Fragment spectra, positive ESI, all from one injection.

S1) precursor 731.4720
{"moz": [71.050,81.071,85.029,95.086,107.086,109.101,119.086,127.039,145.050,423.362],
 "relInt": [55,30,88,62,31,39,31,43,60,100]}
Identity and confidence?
Tentative composition C42H67O10+. (p = 0.77). Energy setting: 27.5.
Assigned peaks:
- 423.362 = C30H47O+
- 145.050 = C6H9O4+
- 127.039 = C6H7O3+
- 119.086 = C9H11+
- 109.101 = C8H13+
- 107.086 = C8H11+
- 95.086 = C7H11+
- 85.029 = C4H5O2+
- 81.071 = C6H9+
- 71.050 = C4H7O+

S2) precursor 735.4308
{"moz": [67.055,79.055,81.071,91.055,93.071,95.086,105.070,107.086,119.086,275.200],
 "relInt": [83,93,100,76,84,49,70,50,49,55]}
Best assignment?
Fragments with one fitting formula: 119.086 C9H11+, 107.086 C8H11+, 105.070 C8H9+, 95.086 C7H11+. Energy setting: 27.5.

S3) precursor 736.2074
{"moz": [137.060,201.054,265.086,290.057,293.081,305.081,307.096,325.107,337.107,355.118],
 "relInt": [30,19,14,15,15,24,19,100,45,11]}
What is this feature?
Fragments with one fitting formula: 137.060 C8H9O2+. Energy setting: 27.5.

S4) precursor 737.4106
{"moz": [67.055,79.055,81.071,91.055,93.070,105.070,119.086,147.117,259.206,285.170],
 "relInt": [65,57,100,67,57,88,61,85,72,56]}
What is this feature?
Tentative composition C39H61O13+. (p = 0.74). Energy setting: 27.5.
Assigned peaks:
- 285.170 = C15H25O5+
- 259.206 = C18H27O+
- 147.117 = C11H15+
- 119.086 = C9H11+
- 105.070 = C8H9+
- 93.070 = C7H9+
- 91.055 = C7H7+
- 81.071 = C6H9+
- 79.055 = C6H7+
- 67.055 = C5H7+

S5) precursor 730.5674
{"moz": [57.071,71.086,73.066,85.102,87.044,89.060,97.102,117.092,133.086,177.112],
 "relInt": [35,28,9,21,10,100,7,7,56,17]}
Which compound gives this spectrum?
[M+NH4]+ of C37H76O12; a weak lead is CCCCCCCCCCCCCCCOCCOCCOCCOCCOCCOCCOCCOCCOCCOCCOCCO or something close to it. Class: Organooxygen compounds. (p = 0.53). Energy setting: 27.5.
Chance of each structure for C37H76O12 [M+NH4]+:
- CCCCCCCCCCCCCCCOCCOCCOCCOCCOCCOCCOCCOCCOCCOCCOCCO 0.53
- none of these 0.47
Assigned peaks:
- 177.112 = C8H17O4+
- 133.086 = C6H13O3+
- 117.092 = C6H13O2+
- 97.102 = C7H13+
- 89.060 = C4H9O2+
- 87.044 = C4H7O2+
- 85.102 = C6H13+
- 73.066 = C4H9O+
- 71.086 = C5H11+
- 57.071 = C4H9+

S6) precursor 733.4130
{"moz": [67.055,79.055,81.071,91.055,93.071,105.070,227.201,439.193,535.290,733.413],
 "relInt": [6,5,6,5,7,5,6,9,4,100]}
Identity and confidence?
Ion C38H62NaO12+, likely [M+Na]+ of C38H62O12; structure open. (p = 0.82). Energy setting: 27.5.
Assigned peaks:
- 733.413 = C38H62NaO12+ (precursor)
- 535.290 = C29H43O9+
- 227.201 = C14H27O2+
- 105.070 = C8H9+
- 93.071 = C7H9+
- 91.055 = C7H7+
- 81.071 = C6H9+
- 79.055 = C6H7+
- 67.055 = C5H7+

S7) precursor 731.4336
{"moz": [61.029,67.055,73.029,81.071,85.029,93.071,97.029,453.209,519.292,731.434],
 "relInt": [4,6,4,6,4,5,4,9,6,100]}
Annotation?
Ion C39H64NaO11+, likely [M+Na]+ of C39H64O11; structure open. (p = 0.80). Energy setting: 27.5.
Assigned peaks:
- 731.434 = C39H64NaO11+ (precursor)
- 519.292 = C27H44NaO8+
- 453.209 = C21H34NaO9+
- 97.029 = C5H5O2+
- 93.071 = C7H9+
- 85.029 = C4H5O2+
- 81.071 = C6H9+
- 73.029 = C3H5O2+
- 67.055 = C5H7+
- 61.029 = C2H5O2+

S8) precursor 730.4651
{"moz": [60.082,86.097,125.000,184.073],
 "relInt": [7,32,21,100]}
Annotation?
Likely the lipid PC 30:4;O2 (C38H69NO10P, [M]+). (p = 0.86). Energy setting: 27.5.
Assigned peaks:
- 184.073 = C5H15NO4P+
- 125.000 = C2H6O4P+
- 86.097 = C5H12N+
- 60.082 = C3H10N+

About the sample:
Study organism: Indigofera bungeana
Mass spectrometer: Q Exactive
Data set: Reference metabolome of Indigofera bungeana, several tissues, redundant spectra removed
